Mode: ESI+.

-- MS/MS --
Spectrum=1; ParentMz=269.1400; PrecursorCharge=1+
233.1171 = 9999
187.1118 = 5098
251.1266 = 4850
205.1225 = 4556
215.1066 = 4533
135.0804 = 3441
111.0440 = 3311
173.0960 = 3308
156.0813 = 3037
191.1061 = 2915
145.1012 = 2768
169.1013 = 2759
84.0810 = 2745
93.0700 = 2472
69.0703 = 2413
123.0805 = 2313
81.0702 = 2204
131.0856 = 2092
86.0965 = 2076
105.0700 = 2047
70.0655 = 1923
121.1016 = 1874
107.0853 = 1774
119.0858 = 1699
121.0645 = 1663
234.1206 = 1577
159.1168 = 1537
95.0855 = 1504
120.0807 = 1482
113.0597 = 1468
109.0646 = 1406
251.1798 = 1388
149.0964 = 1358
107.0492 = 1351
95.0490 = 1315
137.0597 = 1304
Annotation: Low-mass fragments fit 159.1168 C12H15+, 156.0813 C11H10N+, 145.1012 C11H13+, 131.0856 C10H11+, 120.0807 C8H10N+, 119.0858 C9H11+, 107.0853 C8H11+, 105.0700 C8H9+, 95.0855 C7H11+, 93.0700 C7H9+, 86.0965 C5H12N+, 84.0810 C5H10N+, 81.0702 C6H9+, 70.0655 C4H8N+, 69.0703 C5H9+. Observed at 130 s.

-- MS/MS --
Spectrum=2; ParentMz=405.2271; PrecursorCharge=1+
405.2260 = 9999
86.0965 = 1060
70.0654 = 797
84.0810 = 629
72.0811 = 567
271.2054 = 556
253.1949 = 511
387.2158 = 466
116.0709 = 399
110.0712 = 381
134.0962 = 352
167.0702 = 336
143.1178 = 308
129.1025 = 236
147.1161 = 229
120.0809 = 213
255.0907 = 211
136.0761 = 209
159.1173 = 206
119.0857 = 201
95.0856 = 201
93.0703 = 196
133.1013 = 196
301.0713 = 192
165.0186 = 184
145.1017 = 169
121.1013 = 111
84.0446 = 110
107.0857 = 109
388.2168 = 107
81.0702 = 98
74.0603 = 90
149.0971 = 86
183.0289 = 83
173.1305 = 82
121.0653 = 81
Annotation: Formula candidates: C24H29N4O2+, score 0.11. Mass differences fit H2O to 387.2158. Low-mass fragments fit 159.1173 C12H15+, 149.0971 C10H13O+, 145.1017 C11H13+, 136.0761 C8H10NO+, 134.0962 C9H12N+, 133.1013 C10H13+, 121.0653 C8H9O+, 120.0809 C8H10N+, 119.0857 C9H11+, 116.0709 C5H10NO2+, 107.0857 C8H11+, 95.0856 C7H11+, 93.0703 C7H9+, 86.0965 C5H12N+, 84.0810 C5H10N+, 84.0446 C4H6NO+, 81.0702 C6H9+, 74.0603 C3H8NO+, 72.0811 C4H10N+, 70.0654 C4H8N+. Observed at 130 s.

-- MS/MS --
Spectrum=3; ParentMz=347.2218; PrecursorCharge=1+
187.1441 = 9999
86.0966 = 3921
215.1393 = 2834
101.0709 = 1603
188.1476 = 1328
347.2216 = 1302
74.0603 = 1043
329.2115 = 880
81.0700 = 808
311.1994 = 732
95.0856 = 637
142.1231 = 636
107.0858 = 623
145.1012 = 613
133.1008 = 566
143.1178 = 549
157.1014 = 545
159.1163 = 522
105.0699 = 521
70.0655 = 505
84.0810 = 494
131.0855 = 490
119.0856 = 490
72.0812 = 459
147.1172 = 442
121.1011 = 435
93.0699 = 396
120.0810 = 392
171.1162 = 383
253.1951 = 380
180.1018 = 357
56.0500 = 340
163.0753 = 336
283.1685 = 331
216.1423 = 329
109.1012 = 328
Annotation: Low-mass fragments fit 159.1163 C12H15+, 157.1014 C12H13+, 145.1012 C11H13+, 142.1231 C8H16NO+, 133.1008 C10H13+, 107.0858 C8H11+, 105.0699 C8H9+, 101.0709 C4H9N2O+, 95.0856 C7H11+, 86.0966 C5H12N+, 81.0700 C6H9+, 74.0603 C3H8NO+, 70.0655 C4H8N+. Observed at 133 s.

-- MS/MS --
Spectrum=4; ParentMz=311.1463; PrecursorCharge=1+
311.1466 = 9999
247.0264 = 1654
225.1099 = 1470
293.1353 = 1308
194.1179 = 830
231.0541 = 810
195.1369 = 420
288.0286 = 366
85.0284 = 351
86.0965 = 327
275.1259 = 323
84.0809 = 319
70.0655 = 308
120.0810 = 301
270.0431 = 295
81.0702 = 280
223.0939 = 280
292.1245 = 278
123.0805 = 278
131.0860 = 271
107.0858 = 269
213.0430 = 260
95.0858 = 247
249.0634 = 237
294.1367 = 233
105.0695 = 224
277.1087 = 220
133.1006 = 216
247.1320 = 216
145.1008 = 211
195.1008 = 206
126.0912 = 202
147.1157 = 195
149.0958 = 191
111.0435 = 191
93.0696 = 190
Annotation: Mass differences fit H2O to 293.1353, 2 H2O to 275.1259, CH2O2 + H2O to 247.1320. Low-mass fragments fit 145.1008 C11H13+, 133.1006 C10H13+, 131.0860 C10H11+, 120.0810 C8H10N+, 107.0858 C8H11+, 105.0695 C8H9+, 95.0858 C7H11+, 93.0696 C7H9+, 86.0965 C5H12N+, 85.0284 C4H5O2+, 84.0809 C5H10N+, 81.0702 C6H9+, 70.0655 C4H8N+. Observed at 135 s.

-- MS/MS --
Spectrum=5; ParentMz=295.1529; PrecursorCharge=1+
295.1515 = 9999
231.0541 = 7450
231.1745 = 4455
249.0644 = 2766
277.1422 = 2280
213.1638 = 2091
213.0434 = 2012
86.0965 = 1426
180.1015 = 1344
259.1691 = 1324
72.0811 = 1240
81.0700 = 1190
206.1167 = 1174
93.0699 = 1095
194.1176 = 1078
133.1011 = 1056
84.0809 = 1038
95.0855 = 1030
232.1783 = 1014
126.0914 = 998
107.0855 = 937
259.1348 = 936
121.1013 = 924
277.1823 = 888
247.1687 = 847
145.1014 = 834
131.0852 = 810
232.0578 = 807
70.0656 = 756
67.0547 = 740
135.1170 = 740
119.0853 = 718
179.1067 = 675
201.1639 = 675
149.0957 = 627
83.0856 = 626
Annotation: Mass differences fit H2O to 277.1422, C6H10O5 to 133.1011. Low-mass fragments fit 145.1014 C11H13+, 135.1170 C10H15+, 133.1011 C10H13+, 131.0852 C10H11+, 119.0853 C9H11+, 107.0855 C8H11+, 95.0855 C7H11+, 93.0699 C7H9+, 86.0965 C5H12N+, 84.0809 C5H10N+, 83.0856 C6H11+, 81.0700 C6H9+, 72.0811 C4H10N+, 70.0656 C4H8N+, 67.0547 C5H7+. Observed at 136 s.

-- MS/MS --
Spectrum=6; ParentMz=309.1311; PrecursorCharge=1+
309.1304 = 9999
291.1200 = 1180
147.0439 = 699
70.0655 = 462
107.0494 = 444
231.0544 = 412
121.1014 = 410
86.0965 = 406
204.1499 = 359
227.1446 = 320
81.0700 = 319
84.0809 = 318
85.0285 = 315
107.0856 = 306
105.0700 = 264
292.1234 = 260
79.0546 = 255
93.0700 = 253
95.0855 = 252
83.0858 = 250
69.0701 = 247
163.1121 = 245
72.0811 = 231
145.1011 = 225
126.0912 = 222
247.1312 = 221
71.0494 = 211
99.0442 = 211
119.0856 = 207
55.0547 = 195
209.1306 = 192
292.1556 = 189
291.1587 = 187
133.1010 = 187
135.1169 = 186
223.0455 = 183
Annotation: Mass differences fit H2O to 291.1200. Low-mass fragments fit 145.1011 C11H13+, 135.1169 C10H15+, 133.1010 C10H13+, 119.0856 C9H11+, 107.0856 C8H11+, 105.0700 C8H9+, 95.0855 C7H11+, 93.0700 C7H9+, 86.0965 C5H12N+, 85.0285 C4H5O2+, 84.0809 C5H10N+, 83.0858 C6H11+, 81.0700 C6H9+, 79.0546 C6H7+, 72.0811 C4H10N+, 70.0655 C4H8N+, 69.0701 C5H9+, 55.0547 C4H7+. Observed at 137 s.

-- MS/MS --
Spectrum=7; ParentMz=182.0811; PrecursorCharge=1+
164.0707 = 9999 [C9H10NO2+ (H2O lost)]
136.0757 = 7050 [C8H10NO+ (CH2O2 lost)]
113.9637 = 3034
131.9742 = 1146
165.0744 = 1137
141.9587 = 790
159.9693 = 756
137.0793 = 709
159.0442 = 571
121.1012 = 403
137.0603 = 383
93.0700 = 381
137.0957 = 371
72.9374 = 350
105.0336 = 262
81.0700 = 245
107.0857 = 244
123.0805 = 223
182.0812 = 200 [C9H12NO3+ (precursor)]
Annotation: C9H12NO3+; most likely C9H11NO3 as [M+H]+. No structure assigned. Observed at 140 s.

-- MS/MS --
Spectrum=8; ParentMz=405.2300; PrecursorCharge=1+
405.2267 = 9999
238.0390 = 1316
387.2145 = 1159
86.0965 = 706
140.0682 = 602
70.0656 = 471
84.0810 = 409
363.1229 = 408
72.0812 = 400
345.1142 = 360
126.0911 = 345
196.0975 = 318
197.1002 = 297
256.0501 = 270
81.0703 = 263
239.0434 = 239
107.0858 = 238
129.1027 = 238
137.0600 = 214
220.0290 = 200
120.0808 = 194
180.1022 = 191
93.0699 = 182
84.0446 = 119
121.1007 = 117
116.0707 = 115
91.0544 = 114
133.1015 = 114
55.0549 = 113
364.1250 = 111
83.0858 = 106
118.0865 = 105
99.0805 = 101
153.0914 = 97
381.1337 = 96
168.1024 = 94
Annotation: Low-mass fragments fit 133.1015 C10H13+, 129.1027 C6H13N2O+, 120.0808 C8H10N+, 118.0865 C5H12NO2+, 116.0707 C5H10NO2+, 107.0858 C8H11+, 93.0699 C7H9+, 91.0544 C7H7+, 86.0965 C5H12N+, 84.0810 C5H10N+, 84.0446 C4H6NO+, 83.0858 C6H11+, 81.0703 C6H9+, 72.0812 C4H10N+, 70.0656 C4H8N+, 55.0549 C4H7+. Observed at 141 s.

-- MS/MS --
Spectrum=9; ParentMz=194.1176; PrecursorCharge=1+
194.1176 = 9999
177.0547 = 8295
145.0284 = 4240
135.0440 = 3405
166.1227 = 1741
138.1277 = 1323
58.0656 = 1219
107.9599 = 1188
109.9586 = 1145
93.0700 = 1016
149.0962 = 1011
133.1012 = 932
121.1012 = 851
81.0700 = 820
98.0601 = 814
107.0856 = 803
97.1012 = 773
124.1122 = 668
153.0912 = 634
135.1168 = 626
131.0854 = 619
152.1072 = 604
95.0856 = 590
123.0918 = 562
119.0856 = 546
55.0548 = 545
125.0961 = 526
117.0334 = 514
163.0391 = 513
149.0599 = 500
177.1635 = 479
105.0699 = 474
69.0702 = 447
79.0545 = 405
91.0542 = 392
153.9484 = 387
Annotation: The ion is C11H16NO2+. This scan alone may not settle the call. Observed at 144 s.

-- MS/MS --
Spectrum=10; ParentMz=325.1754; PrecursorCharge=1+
126.0913 = 9999 [C7H12NO+ (C9H13NO4 lost)]
127.0948 = 6733
83.0857 = 3122 [C6H11+]
210.1489 = 1926 [C12H20NO2+ (C4H5NO3 lost)]
84.0890 = 1448
55.0548 = 1289 [C4H7+]
183.0845 = 884
182.0811 = 774 [C9H12NO3+ (C7H13NO2 lost)]
164.0704 = 625 [C9H10NO2+ (C7H15NO3 lost)]
165.0547 = 601 [C9H9O3+ (C7H16N2O2 lost)]
165.0743 = 553
137.0597 = 514 [C8H9O2+ (C8H16N2O3 lost)]
231.1022 = 507 [C14H15O3+ (C2H10N2O2 lost)]
136.0756 = 507 [C8H10NO+ (C8H15NO4 lost)]
81.0700 = 482 [C6H9+]
166.0582 = 478
249.1121 = 471 [C14H17O4+ (C2H8N2O lost)]
201.0951 = 427
56.0581 = 412
128.0979 = 375
163.1117 = 359
137.0791 = 351
198.1491 = 348
98.9842 = 348
184.0682 = 327
185.1290 = 318
70.0655 = 309
183.0655 = 287
95.0857 = 269
86.0966 = 250
69.0703 = 241
145.1013 = 234
200.0918 = 226
93.0700 = 222
97.0650 = 220
133.1011 = 215
Annotation: Ion formula probably C16H25N2O5+. The call may need more than this one scan. Observed at 145 s.

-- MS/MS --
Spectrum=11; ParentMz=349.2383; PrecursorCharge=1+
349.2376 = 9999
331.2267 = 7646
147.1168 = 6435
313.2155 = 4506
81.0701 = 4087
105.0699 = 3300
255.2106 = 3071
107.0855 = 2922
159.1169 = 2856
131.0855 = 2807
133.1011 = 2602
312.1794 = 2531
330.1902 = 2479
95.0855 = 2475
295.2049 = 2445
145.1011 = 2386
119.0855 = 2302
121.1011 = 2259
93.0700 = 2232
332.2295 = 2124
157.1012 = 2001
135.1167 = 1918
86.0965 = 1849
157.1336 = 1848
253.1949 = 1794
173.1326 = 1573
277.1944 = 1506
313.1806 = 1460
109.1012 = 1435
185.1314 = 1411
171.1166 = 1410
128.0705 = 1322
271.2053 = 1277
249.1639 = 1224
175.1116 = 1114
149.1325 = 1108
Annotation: Mass differences fit H2O to 331.2267. Low-mass fragments fit 173.1326 C13H17+, 171.1166 C13H15+, 159.1169 C12H15+, 157.1012 C12H13+, 149.1325 C11H17+, 147.1168 C11H15+, 145.1011 C11H13+, 135.1167 C10H15+, 133.1011 C10H13+, 131.0855 C10H11+, 119.0855 C9H11+, 109.1012 C8H13+, 107.0855 C8H11+, 105.0699 C8H9+, 95.0855 C7H11+, 93.0700 C7H9+, 86.0965 C5H12N+, 81.0701 C6H9+. Observed at 146 s.

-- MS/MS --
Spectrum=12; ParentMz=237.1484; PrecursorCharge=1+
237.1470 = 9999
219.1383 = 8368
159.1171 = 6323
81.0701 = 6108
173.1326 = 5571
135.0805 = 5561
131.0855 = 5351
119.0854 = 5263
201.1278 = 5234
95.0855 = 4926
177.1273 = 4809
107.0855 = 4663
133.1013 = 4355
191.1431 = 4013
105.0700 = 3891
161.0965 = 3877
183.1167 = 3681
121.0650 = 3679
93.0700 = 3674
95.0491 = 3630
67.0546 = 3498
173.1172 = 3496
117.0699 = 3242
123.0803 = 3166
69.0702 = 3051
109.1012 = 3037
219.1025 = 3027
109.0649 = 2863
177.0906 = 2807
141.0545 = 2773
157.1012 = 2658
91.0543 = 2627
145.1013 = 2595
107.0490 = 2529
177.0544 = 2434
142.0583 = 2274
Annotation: Mass differences fit H2O to 219.1383, 2 H2O to 201.1278, C2H4O2 to 177.1273, CH2O2 + H2O to 173.1326. Low-mass fragments fit 173.1326 C13H17+, 159.1171 C12H15+, 145.1013 C11H13+, 133.1013 C10H13+, 131.0855 C10H11+, 119.0854 C9H11+, 117.0699 C9H9+, 109.1012 C8H13+, 107.0855 C8H11+, 105.0700 C8H9+, 95.0855 C7H11+, 93.0700 C7H9+, 91.0543 C7H7+, 81.0701 C6H9+, 69.0702 C5H9+, 67.0546 C5H7+. Observed at 148 s.

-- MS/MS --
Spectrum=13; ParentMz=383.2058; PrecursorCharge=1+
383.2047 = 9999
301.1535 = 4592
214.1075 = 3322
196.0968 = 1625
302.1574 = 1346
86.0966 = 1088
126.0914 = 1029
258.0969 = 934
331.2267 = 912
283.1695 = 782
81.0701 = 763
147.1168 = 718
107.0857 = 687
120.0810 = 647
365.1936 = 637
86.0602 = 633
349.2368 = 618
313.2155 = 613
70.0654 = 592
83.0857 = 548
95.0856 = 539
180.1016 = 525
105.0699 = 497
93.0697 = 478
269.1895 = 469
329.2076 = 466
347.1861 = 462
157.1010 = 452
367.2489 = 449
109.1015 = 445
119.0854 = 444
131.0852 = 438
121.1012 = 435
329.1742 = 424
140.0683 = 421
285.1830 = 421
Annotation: Formula candidates: C14H32N4O6P+, score 0.10. Mass differences fit H2O to 365.1936, 2 H2O to 347.1861. Low-mass fragments fit 157.1010 C12H13+, 147.1168 C11H15+, 131.0852 C10H11+, 120.0810 C8H10N+, 119.0854 C9H11+, 109.1015 C8H13+, 107.0857 C8H11+, 105.0699 C8H9+, 95.0856 C7H11+, 93.0697 C7H9+, 86.0966 C5H12N+, 86.0602 C4H8NO+, 83.0857 C6H11+, 81.0701 C6H9+, 70.0654 C4H8N+. Observed at 149 s.

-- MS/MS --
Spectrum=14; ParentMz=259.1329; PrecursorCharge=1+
186.1039 = 9999 [C13H14O+•]
259.1327 = 4621 [C16H19O3+ (precursor)]
199.1117 = 1887 [C14H15O+ (C2H4O2 lost)]
187.1073 = 1608
223.1443 = 1152
244.1093 = 967
86.0965 = 617
241.1549 = 566
154.1227 = 387
200.1155 = 354
213.1275 = 306
Annotation: C16H19O3+; most likely C16H18O3 as [M+H]+. No structure assigned. Observed at 153 s.

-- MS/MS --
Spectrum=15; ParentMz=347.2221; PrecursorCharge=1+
204.0633 = 9999
347.2214 = 7539 [C21H31O4+ (precursor)]
311.1991 = 3569 [C21H27O2+ (2 H2O lost)]
85.0650 = 2919 [C5H9O+]
329.2105 = 2536 [C21H29O3+ (H2O lost)]
148.0734 = 2112
95.0855 = 2005 [C7H11+]
102.0550 = 1815
81.0701 = 1748 [C6H9+]
133.1012 = 1733 [C10H13+]
107.0856 = 1689 [C8H11+]
293.1889 = 1633 [C21H25O+ (3 H2O lost)]
131.0856 = 1539 [C10H11+]
145.1013 = 1466 [C11H13+]
105.0699 = 1402 [C8H9+]
93.0700 = 1316 [C7H9+]
159.1169 = 1295 [C12H15+ (C9H16O4 lost)]
157.1013 = 1276 [C12H13+ (C9H18O4 lost)]
119.0856 = 1268 [C9H11+]
121.1013 = 1182
123.0804 = 1062 [C8H11O+]
175.1114 = 1040 [C12H15O+ (C9H16O3 lost)]
283.1683 = 1002 [C19H23O2+ (C2H8O2 lost)]
147.1168 = 971 [C11H15+]
161.0964 = 964 [C11H13O+ (C10H18O3 lost)]
253.1951 = 962 [C19H25+ (C2H6O4 lost)]
171.1169 = 958 [C13H15+ (C8H16O4 lost)]
109.1013 = 928 [C8H13+]
143.0854 = 927 [C11H11+]
265.1594 = 904 [C19H21O+ (C2H10O3 lost)]
121.0649 = 895 [C8H9O+]
205.0665 = 843
330.2083 = 840
147.0805 = 794 [C10H11O+]
149.0960 = 776 [C10H13O+ (C11H18O3 lost)]
329.1743 = 751
Annotation: C21H31O4+; most likely C21H30O4 as [M+H]+. No structure assigned. Observed at 153 s.
Chance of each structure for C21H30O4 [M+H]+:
9% CC12CCC(O)CC1=CCC1C2C(=O)CC2(C)C(C(=O)CO)CCC12
6% CC12CCC(O)CC1=CCC1C2CCC2(C)C3C4COC12OC3CO4
85% none of these

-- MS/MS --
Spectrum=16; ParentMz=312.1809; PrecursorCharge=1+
259.1327 = 9999 [C16H19O3+ (2 H2O + NH3 lost)]
186.1039 = 2353 [C13H14O+•]
260.1358 = 2064
293.1730 = 1941
249.1653 = 1477
267.1747 = 1132
129.0700 = 1111 [C10H9+ (C6H17NO5 lost)]
229.1225 = 1070 [C15H17O2+ (CH9NO3 lost)]
81.0700 = 1065 [C6H9+]
257.1169 = 1001
211.1118 = 964 [C15H15O+ (CH11NO4 lost)]
275.1273 = 959
126.0913 = 943
107.0856 = 940 [C8H11+]
199.1119 = 856 [C14H15O+ (C2H11NO4 lost)]
95.0856 = 820 [C7H11+]
277.1435 = 812 [C16H21O4+ (H2O + NH3 lost)]
131.0856 = 809 [C10H11+ (C6H15NO5 lost)]
213.1279 = 780 [C15H17O+ (CH9NO4 lost)]
119.0856 = 778 [C9H11+ (C7H15NO5 lost)]
93.0699 = 768 [C7H9+]
294.1747 = 766
231.1382 = 742 [C15H19O2+ (CH7NO3 lost)]
143.0854 = 720 [C11H11+ (C5H15NO5 lost)]
145.1011 = 716 [C11H13+ (C5H13NO5 lost)]
83.0857 = 709 [C6H11+]
220.1413 = 695
187.1104 = 686
169.1012 = 666 [C13H13+ (C3H13NO5 lost)]
133.1013 = 659 [C10H13+ (C6H13NO5 lost)]
109.1012 = 636 [C8H13+]
127.0946 = 628
183.1166 = 623 [C14H15+ (C2H11NO5 lost)]
312.1817 = 620 [C16H26NO5+ (precursor)]
159.1168 = 606 [C12H15+ (C4H11NO5 lost)]
155.0714 = 587 [C8H11O3+ (C8H15NO2 lost)]
Annotation: Ion formula probably C16H26NO5+. The call may need more than this one scan. Observed at 154 s.

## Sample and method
Species: Rattus norvegicus
Acquired on: Q Exactive
Preparation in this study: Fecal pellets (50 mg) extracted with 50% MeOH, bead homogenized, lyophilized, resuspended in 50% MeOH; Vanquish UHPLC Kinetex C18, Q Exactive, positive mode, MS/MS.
Material: feces
Study: ONR RatStudy
